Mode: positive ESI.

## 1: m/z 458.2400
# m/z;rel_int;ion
59.0497;49.1;C3H7O+
71.0494;45.4;C4H7O+
81.0701;29.5;C6H9+
83.0493;38.2;C5H7O+
83.0857;23.6;C6H11+
85.0650;26.4;C5H9O+
89.0598;39.1;C4H9O2+
93.0701;41.1;C7H9+
95.0492;33.3;C6H7O+
95.0856;44.6;C7H11+
97.0649;29.2;C6H9O+
99.0442;79.2;C5H7O2+
101.0599;24.2;C5H9O2+
107.0855;43.6;C8H11+
109.0648;38.5;C7H9O+
109.1012;34.2;C8H13+
111.0805;32.3;C7H11O+
121.1012;27.3;C9H13+
123.0805;36.6;C8H11O+
125.0961;69.7;C8H13O+
127.0757;25.6;C7H11O2+
127.1120;27.9;C8H15O+
133.1011;29.5;C10H13+
135.0801;28.3;C9H11O+
137.0597;38.7;C8H9O2+
137.0959;28.3;C9H13O+
143.1067;33.9;C8H15O2+
149.0599;100.0;C9H9O2+
149.0966;24.7;C10H13O+
151.1115;29.2;C10H15O+
153.0909;27.4;C9H13O2+
155.1066;35.4;C9H15O2+
165.0912;34.4;C10H13O2+
183.1019;27.3;C10H15O3+
193.0861;35.6;C11H13O3+
209.1166;25.1;C12H17O3+
-> Likely formula C22H32O9 ([M+NH4]+, ion C22H36NO9+). A better scan would help confirm this. (p = 0.82). Elutes at 3.1 min.

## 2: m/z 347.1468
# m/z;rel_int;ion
67.0546;13.0;C5H7+
69.0702;6.9;C5H9+
79.0544;6.9;C6H7+
81.0701;23.4;C6H9+
83.0493;7.2;C5H7O+
83.0857;10.6;C6H11+
93.0700;10.4;C7H9+
95.0856;27.9;C7H11+
97.0649;20.3;C6H9O+
97.1012;13.0;C7H13+
105.0337;6.9;C7H5O+
105.0700;8.5;C8H9+
107.0856;12.7;C8H11+
109.1013;14.5;C8H13+
111.0804;6.9;C7H11O+
121.1013;10.2;C9H13+
123.0804;77.2;C8H11O+
124.0838;8.8;
125.0962;23.4;C8H13O+
133.1013;7.8;C10H13+
141.0910;45.6;C8H13O2+
143.1068;9.8;C8H15O2+
149.0599;18.6;C9H9O2+ (C8H15NaO4 lost)
151.0755;47.9;C9H11O2+ (C8H13NaO4 lost)
151.1117;7.5;C10H15O+ (C7H9NaO5 lost)
153.0909;6.8;C9H13O2+ (C8H11NaO4 lost)
169.0861;23.2;C9H13O3+ (C8H11NaO3 lost)
181.0495;12.6;C9H9O4+ (C8H15NaO2 lost)
187.0966;12.7;C9H15O4+ (C8H9NaO2 lost)
189.1124;9.0;C9H17O4+ (C8H7NaO2 lost)
249.1847;16.9;
275.2004;11.7;
293.2105;11.4;
311.1848;21.1;
329.1969;17.1;
347.1465;100.0;C17H24NaO6+ precursor
-> Tentative composition C17H24NaO6+. This ion alone may not settle the call. (p = 0.71). Elutes at 3.1 min.

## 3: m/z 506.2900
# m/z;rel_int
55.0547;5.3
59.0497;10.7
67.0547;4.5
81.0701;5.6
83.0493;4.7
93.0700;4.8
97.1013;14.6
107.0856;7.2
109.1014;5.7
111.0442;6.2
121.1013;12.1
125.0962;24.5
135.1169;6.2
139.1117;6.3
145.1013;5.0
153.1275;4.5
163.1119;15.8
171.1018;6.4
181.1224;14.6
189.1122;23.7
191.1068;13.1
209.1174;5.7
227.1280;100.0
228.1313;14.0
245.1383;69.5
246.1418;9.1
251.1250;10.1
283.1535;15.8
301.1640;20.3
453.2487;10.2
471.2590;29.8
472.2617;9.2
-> By mass alone: 135.1169 C10H15+, 121.1013 C9H13+, 109.1014 C8H13+, 107.0856 C8H11+, 97.1013 C7H13+, 81.0701 C6H9+, 59.0497 C3H7O+, 55.0547 C4H7+. Formula: undetermined. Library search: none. Elutes at 3.1 min.

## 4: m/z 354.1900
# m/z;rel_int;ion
59.0497;17.6;C3H7O+
67.0546;19.1;C5H7+
71.0495;30.1;C4H7O+
81.0703;23.9;C6H9+
83.0495;17.7;C5H7O+
85.0650;16.9;C5H9O+
91.0541;21.2;C7H7+
93.0700;30.6;C7H9+
95.0492;48.4;C6H7O+
95.0856;27.0;C7H11+
99.0441;94.9;C5H7O2+
105.0700;34.0;C8H9+
107.0854;22.9;C8H11+
109.0648;24.2;C7H9O+
109.1014;18.5;C8H13+
111.0805;22.2;C7H11O+
117.0700;55.7;C9H9+
119.0858;22.3;C9H11+
121.0649;19.2;C8H9O+
123.0805;23.5;C8H11O+
125.0962;23.4;C8H13O+
131.0856;36.7;C10H11+
133.1013;61.7;C10H13+
135.0805;19.7;C9H11O+
137.0962;17.6;C9H13O+
145.0651;17.4;C10H9O+
147.1169;17.9;C11H15+
149.0600;48.3;C9H9O2+
149.0962;16.5;C10H13O+
153.0913;21.9;C9H13O2+
157.1014;26.2;C12H13+ (C6H15NO6 lost)
163.0757;33.9;C10H11O2+ (C8H17NO4 lost)
175.1118;90.9;C12H15O+ (C6H13NO5 lost)
193.1224;19.3;C12H17O2+ (C6H11NO4 lost)
209.1171;19.1;C12H17O3+ (C6H11NO3 lost)
235.1331;100.0;C14H19O3+ (C4H9NO3 lost)
-> Composition C18H28NO6+; not identified further. A better scan would help confirm this. (p = 0.91). Elutes at 3.1 min.

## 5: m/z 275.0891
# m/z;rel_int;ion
55.0547;4.4;C4H7+
57.0705;3.5;C4H9+
67.0547;4.8;C5H7+
69.0701;4.4;C5H9+
71.0495;4.3;C4H7O+
81.0700;10.4;C6H9+ (C7H7NaO5 lost)
83.0492;5.0;C5H7O+ (C8H9NaO4 lost)
83.0857;5.3;C6H11+ (C7H5NaO5 lost)
85.0650;5.5;C5H9O+ (C8H7NaO4 lost)
93.0698;7.1;C7H9+ (C6H7NaO5 lost)
95.0493;2.3;C6H7O+ (C7H9NaO4 lost)
95.0856;21.8;C7H11+ (C6H5NaO5 lost)
97.0647;5.2;C6H9O+ (C7H7NaO4 lost)
97.1013;4.5;C7H13+ (C6H3NaO5 lost)
99.0442;17.4;C5H7O2+ (C8H9NaO3 lost)
99.0804;5.8;C6H11O+ (C7H5NaO4 lost)
105.0699;6.2;C8H9+ (C5H7NaO5 lost)
107.0855;6.5;C8H11+ (C5H5NaO5 lost)
109.0648;3.9;C7H9O+ (C6H7NaO4 lost)
109.1012;5.7;C8H13+ (C5H3NaO5 lost)
119.0856;4.9;C9H11+ (C4H5NaO5 lost)
121.1012;7.4;C9H13+ (C4H3NaO5 lost)
123.0806;8.9;C8H11O+ (C5H5NaO4 lost)
125.0962;7.5;C8H13O+ (C5H3NaO4 lost)
131.0856;2.1;C10H11+ (C3H5NaO5 lost)
133.1011;6.6;C10H13+ (C3H3NaO5 lost)
135.1170;4.1;C10H15+ (C3HNaO5 lost)
137.0965;2.4;C9H13O+ (C4H3NaO4 lost)
141.0909;5.0;C8H13O2+ (C5H3NaO3 lost)
143.1066;4.3;
147.1177;7.2;C11H15+ (C2HNaO5 lost)
149.0960;3.6;C10H13O+ (C3H3NaO4 lost)
159.1167;4.0;
163.1118;3.7;C11H15O+ (C2HNaO4 lost)
239.1646;4.5;
275.0889;100.0;C13H16NaO5+ precursor
-> Likely formula C13H16O5 ([M+Na]+, ion C13H16NaO5+). (p = 0.80). Elutes at 3.1 min.

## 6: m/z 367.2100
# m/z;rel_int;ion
59.0608;4.1;
71.0495;4.8;C4H7O+
81.0701;5.3;C6H9+
93.0701;5.5;C7H9+
95.0494;5.0;C6H7O+
95.0856;6.6;C7H11+
97.0647;4.2;C6H9O+
99.0442;20.5;C5H7O2+
99.0805;3.6;C6H11O+
107.0856;6.7;C8H11+
109.0652;4.3;C7H9O+
109.1013;4.2;C8H13+
119.0858;4.7;C9H11+
121.1013;3.6;C9H13+
123.0806;6.4;C8H11O+
125.0963;5.4;C8H13O+
133.1015;3.6;C10H13+
135.0802;4.7;C9H11O+
137.0963;4.5;C9H13O+
139.1116;6.0;C9H15O+
145.1015;3.6;C11H13+
149.0601;8.7;C9H9O2+
149.0966;4.4;C10H13O+
153.0913;3.7;C9H13O2+
163.1121;4.1;C11H15O+
165.0912;3.8;C10H13O2+
183.1016;4.5;C10H15O3+ (C10H16O3 lost)
193.1225;4.1;C12H17O2+ (C8H14O4 lost)
195.1009;4.5;C11H15O3+ (C9H16O3 lost)
205.1223;7.6;C13H17O2+ (C7H14O4 lost)
223.1331;6.7;C13H19O3+ (C7H12O3 lost)
229.0745;3.7;
267.1581;3.6;C15H23O4+ (C5H8O2 lost)
331.1895;4.3;C20H27O4+ (2 H2O lost)
349.2009;7.0;C20H29O5+ (H2O lost)
367.2097;100.0;C20H31O6+ precursor
-> Likely formula C20H30O6 ([M+H]+, ion C20H31O6+). A better scan would help confirm this. (p = 0.76). Elutes at 3.1 min.

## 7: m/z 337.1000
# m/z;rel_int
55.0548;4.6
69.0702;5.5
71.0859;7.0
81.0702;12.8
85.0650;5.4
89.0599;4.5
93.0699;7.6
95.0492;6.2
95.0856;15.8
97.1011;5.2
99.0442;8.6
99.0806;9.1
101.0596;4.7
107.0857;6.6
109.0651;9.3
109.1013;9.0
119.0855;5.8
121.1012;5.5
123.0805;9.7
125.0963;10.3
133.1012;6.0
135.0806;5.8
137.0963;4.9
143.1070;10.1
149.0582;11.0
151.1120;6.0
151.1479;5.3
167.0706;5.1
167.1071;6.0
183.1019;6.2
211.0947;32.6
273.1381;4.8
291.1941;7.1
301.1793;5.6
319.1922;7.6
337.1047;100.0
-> By mass alone: 133.1012 C10H13+, 121.1012 C9H13+, 119.0855 C9H11+, 109.1013 C8H13+, 107.0857 C8H11+, 97.1011 C7H13+, 95.0856 C7H11+, 93.0699 C7H9+, 89.0599 C4H9O2+, 81.0702 C6H9+, 71.0859 C5H11+, 69.0702 C5H9+, 55.0548 C4H7+. Formula: undetermined. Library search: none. Elutes at 3.1 min.

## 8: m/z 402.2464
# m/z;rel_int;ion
55.0548;39.4;C4H7+
67.0547;54.5;C5H7+
69.0702;40.9;C5H9+
71.0495;49.8;C4H7O+
74.0968;32.0;C4H12N+
79.0544;36.0;C6H7+
81.0701;80.2;C6H9+
83.0857;52.8;C6H11+
85.0650;39.3;C5H9O+
93.0701;58.2;C7H9+
95.0493;30.7;C6H7O+
95.0856;92.7;C7H11+
97.0650;47.3;C6H9O+
97.1012;60.8;C7H13+
99.0441;100.0;C5H7O2+
99.0806;34.7;C6H11O+
107.0857;81.8;C8H11+
109.0648;31.0;C7H9O+
109.1012;71.6;C8H13+
111.0805;57.7;C7H11O+
121.1012;47.2;C9H13+
123.0804;63.0;C8H11O+
125.0963;96.0;C8H13O+
133.1016;52.5;C10H13+
139.1118;42.0;C9H15O+
141.0910;50.6;C8H13O2+
149.0959;34.7;C10H13O+
151.1120;49.6;C10H15O+
155.1067;32.5;C9H15O2+
163.1118;32.7;C11H15O+
179.1070;29.7;C11H15O2+
183.1013;31.1;C10H15O3+
189.1123;51.3;C9H17O4+
193.1230;38.6;C12H17O2+
227.1281;32.3;C12H19O4+ (C8H17NO3 lost)
385.2232;45.9;C20H33O7+ (NH3 lost)
-> Tentative composition C20H36NO7+. This ion alone may not settle the call. (p = 0.82). Elutes at 3.2 min.

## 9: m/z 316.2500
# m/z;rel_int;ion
55.0548;5.2;C4H7+
59.0497;11.0;C3H7O+
67.0545;4.8;C5H7+
69.0703;5.1;C5H9+
81.0700;6.5;C6H9+
83.0857;20.5;C6H11+
93.0700;8.6;C7H9+
95.0855;8.1;C7H11+
97.1012;6.3;C7H13+
105.0336;20.0;C7H5O+
109.1014;4.9;C8H13+
111.0805;13.5;C7H11O+
125.0962;11.3;C8H13O+ (C9H21NO3 lost)
129.0910;18.0;C7H13O2+ (C10H21NO2 lost)
149.0599;100.0;C9H9O2+ (C8H25NO2 lost)
150.0632;15.4;
157.0862;4.4;C8H13O3+ (C9H21NO lost)
175.0967;19.9;C8H15O4+ (C9H19N lost)
187.0603;4.2;
189.1122;6.4;C9H17O4+ (C8H17N lost)
209.0598;12.4;
253.0859;9.0;
-> Tentative composition C17H34NO4+. A better scan would help confirm this. (p = 0.72). Elutes at 3.2 min.

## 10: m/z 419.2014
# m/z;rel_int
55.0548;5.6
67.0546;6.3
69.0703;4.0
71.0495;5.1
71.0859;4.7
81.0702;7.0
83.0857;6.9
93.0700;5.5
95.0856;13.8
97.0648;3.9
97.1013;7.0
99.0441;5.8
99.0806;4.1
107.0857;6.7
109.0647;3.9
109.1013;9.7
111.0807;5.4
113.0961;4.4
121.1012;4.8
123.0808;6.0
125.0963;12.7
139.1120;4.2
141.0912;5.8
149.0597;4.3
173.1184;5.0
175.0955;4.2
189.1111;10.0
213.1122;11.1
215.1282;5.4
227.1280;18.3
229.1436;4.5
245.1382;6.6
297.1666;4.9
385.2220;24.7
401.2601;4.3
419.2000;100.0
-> By mass alone: 121.1012 C9H13+, 109.1013 C8H13+, 107.0857 C8H11+, 97.1013 C7H13+, 95.0856 C7H11+, 93.0700 C7H9+, 83.0857 C6H11+, 81.0702 C6H9+, 71.0859 C5H11+, 71.0495 C4H7O+, 69.0703 C5H9+, 67.0546 C5H7+, 55.0548 C4H7+. Formula: undetermined. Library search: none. Elutes at 3.2 min.

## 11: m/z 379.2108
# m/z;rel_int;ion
69.0703;9.3;C5H9+
71.0494;8.9;C4H7O+
81.0701;21.0;C6H9+
83.0858;9.7;C6H11+
85.0650;16.3;C5H9O+
89.0600;11.3;
93.0701;17.4;C7H9+
95.0494;8.8;C6H7O+
95.0856;32.7;C7H11+
97.0649;100.0;C6H9O+
97.1013;9.8;C7H13+
99.0441;14.4;C5H7O2+
99.0806;13.1;C6H11O+
105.0335;19.4;C7H5O+
107.0856;16.6;C8H11+
109.0651;12.8;C7H9O+
109.1014;17.2;C8H13+
119.0855;10.3;C9H11+
121.1014;16.3;C9H13+
123.0806;17.1;C8H11O+
125.0962;25.6;C8H13O+
133.1008;13.9;C10H13+
135.0805;9.3;C9H11O+
135.1168;9.1;C10H15+
137.0966;8.8;C9H13O+
141.0911;92.0;C8H13O2+
149.0600;30.7;C9H9O2+
150.0633;10.6;
153.0912;9.3;C9H13O2+
155.1068;15.8;C9H15O2+
163.0755;44.0;C10H11O2+
173.1174;10.5;C9H17O3+
191.1051;10.3;
199.1327;19.7;C11H19O3+ (C10H12O3 lost)
209.1176;13.5;C12H17O3+ (C9H14O3 lost)
379.2097;64.1;C21H31O6+ precursor
-> Likely formula C21H30O6 ([M+H]+, ion C21H31O6+). (p = 0.77). Elutes at 3.2 min.

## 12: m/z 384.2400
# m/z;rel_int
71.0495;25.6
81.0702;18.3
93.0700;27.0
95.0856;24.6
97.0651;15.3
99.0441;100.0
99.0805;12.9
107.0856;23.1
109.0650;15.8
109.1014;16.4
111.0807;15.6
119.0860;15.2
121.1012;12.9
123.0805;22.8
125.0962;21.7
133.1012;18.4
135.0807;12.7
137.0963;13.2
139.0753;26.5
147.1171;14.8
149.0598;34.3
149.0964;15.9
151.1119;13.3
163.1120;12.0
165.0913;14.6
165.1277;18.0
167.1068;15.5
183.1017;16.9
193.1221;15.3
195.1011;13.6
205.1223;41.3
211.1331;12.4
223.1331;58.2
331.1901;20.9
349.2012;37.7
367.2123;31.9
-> Neutral losses: NH3 to 367.2123. Tentative formulas, best first: C20H34NO6+ (score 0.56, explains 100%). Top candidate: [M+NH4]+ of C20H30O6. Assuming C20H34NO6+: fragment formulas: 367.2123 C20H31O6+, 349.2012 C20H29O5+, 331.1901 C20H27O4+, 223.1331 C13H19O3+, 211.1331 C12H19O3+, 205.1223 C13H17O2+, 195.1011 C11H15O3+, 193.1221 C12H17O2+, 183.1017 C10H15O3+, 167.1068 C10H15O2+, 165.1277 C11H17O+, 165.0913 C10H13O2+, 163.1120 C11H15O+, 151.1119 C10H15O+, 149.0964 C10H13O+, 149.0598 C9H9O2+, 147.1171 C11H15+, 139.0753 C8H11O2+, 137.0963 C9H13O+, 135.0807 C9H11O+, 133.1012 C10H13+, 125.0962 C8H13O+, 123.0805 C8H11O+, 121.1012 C9H13+, 119.0860 C9H11+, 111.0807 C7H11O+, 109.1014 C8H13+, 109.0650 C7H9O+, 107.0856 C8H11+, 99.0805 C6H11O+, 99.0441 C5H7O2+, 97.0651 C6H9O+, 95.0856 C7H11+, 93.0700 C7H9+, 81.0702 C6H9+, 71.0495 C4H7O+. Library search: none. Elutes at 3.2 min.

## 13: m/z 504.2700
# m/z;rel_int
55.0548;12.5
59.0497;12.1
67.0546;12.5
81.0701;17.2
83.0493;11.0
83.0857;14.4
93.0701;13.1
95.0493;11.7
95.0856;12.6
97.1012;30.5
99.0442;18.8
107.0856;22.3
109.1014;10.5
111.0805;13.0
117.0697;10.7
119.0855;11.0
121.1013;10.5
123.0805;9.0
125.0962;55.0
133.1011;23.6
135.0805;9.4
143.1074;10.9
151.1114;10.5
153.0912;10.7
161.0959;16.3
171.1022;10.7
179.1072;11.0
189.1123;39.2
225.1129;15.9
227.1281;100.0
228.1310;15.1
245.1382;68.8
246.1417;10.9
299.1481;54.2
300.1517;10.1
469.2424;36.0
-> By mass alone: 171.1022 C9H15O3+, 143.1074 C8H15O2+, 133.1011 C10H13+, 121.1013 C9H13+, 119.0855 C9H11+, 117.0697 C9H9+, 109.1014 C8H13+, 107.0856 C8H11+, 97.1012 C7H13+, 95.0856 C7H11+, 93.0701 C7H9+, 83.0857 C6H11+, 81.0701 C6H9+, 67.0546 C5H7+, 59.0497 C3H7O+, 55.0548 C4H7+. Tentative formulas, best first: C26H38N3O7+ (score 0.17, explains 90%). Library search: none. Elutes at 3.2 min.

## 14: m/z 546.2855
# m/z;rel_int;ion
55.0547;26.9;C4H7+
59.0497;76.7;C3H7O+
67.0547;16.1;C5H7+
71.0495;36.0;C4H7O+
81.0701;28.7;C6H9+
83.0494;44.0;C5H7O+
83.0858;20.2;C6H11+
85.0649;19.1;C5H9O+
89.0598;16.4;C4H9O2+
93.0700;19.3;C7H9+
95.0491;35.6;C6H7O+
95.0855;24.9;C7H11+
97.0651;20.2;C6H9O+
97.1012;25.1;C7H13+
99.0442;100.0;C5H7O2+
101.0599;29.8;C5H9O2+
107.0855;34.6;C8H11+
109.0650;25.6;C7H9O+
111.0805;28.5;C7H11O+
117.0699;15.6;C9H9+
123.0805;20.5;C8H11O+
125.0962;54.6;C8H13O+
127.0755;20.2;C7H11O2+
133.1011;17.9;C10H13+
135.0806;15.2;C9H11O+
139.0756;14.1;C8H11O2+
143.0856;16.3;C11H11+
143.1071;25.4;C8H15O2+
149.0965;15.1;C10H13O+
153.0912;17.5;C9H13O2+
159.1174;15.5;C12H15+
183.1018;16.3;C10H15O3+
201.1275;24.5;C14H17O+
213.1125;32.6;C11H17O4+
227.1279;46.5;C12H19O4+
492.4054;14.2;
-> Tentative composition C24H45NNaO11+. This ion alone may not settle the call. (p = 0.55). Elutes at 3.2 min.

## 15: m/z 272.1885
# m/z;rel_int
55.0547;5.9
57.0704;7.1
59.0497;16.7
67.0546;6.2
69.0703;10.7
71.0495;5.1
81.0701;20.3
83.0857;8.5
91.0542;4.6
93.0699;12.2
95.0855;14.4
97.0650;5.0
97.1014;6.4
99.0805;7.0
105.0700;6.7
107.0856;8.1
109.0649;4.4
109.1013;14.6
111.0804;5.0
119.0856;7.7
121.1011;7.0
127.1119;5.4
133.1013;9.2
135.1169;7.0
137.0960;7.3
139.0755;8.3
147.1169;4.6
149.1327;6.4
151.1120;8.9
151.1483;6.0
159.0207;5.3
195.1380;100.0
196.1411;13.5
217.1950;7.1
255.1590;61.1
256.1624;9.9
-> By mass alone: 151.1483 C11H19+, 149.1327 C11H17+, 135.1169 C10H15+, 121.1011 C9H13+, 109.1013 C8H13+, 107.0856 C8H11+, 97.1014 C7H13+, 95.0855 C7H11+, 93.0699 C7H9+, 83.0857 C6H11+, 81.0701 C6H9+, 71.0495 C4H7O+, 69.0703 C5H9+, 67.0546 C5H7+, 59.0497 C3H7O+, 57.0704 C4H9+, 55.0547 C4H7+. Formula: undetermined. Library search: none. Elutes at 3.3 min.

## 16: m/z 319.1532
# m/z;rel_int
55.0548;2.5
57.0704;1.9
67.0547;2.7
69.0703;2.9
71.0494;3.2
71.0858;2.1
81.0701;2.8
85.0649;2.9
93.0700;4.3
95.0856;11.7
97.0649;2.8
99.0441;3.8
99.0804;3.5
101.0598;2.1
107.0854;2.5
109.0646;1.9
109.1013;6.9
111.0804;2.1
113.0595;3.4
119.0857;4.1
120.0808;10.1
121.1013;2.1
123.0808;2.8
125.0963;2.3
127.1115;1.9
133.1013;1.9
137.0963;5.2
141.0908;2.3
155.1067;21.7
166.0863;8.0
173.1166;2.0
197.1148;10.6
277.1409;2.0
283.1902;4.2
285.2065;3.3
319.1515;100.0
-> By mass alone: 133.1013 C10H13+, 121.1013 C9H13+, 120.0808 C8H10N+, 119.0857 C9H11+, 109.1013 C8H13+, 107.0854 C8H11+, 95.0856 C7H11+, 93.0700 C7H9+, 81.0701 C6H9+, 71.0858 C5H11+, 69.0703 C5H9+, 67.0547 C5H7+, 57.0704 C4H9+, 55.0548 C4H7+. Formula: undetermined. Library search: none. Elutes at 3.3 min.

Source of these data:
Sample origin: Homo sapiens
MS platform: Q Exactive
Material: arm skin swab
Method: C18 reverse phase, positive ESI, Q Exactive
Extract: ethanol-water (9:1)
Time: day 6
Repository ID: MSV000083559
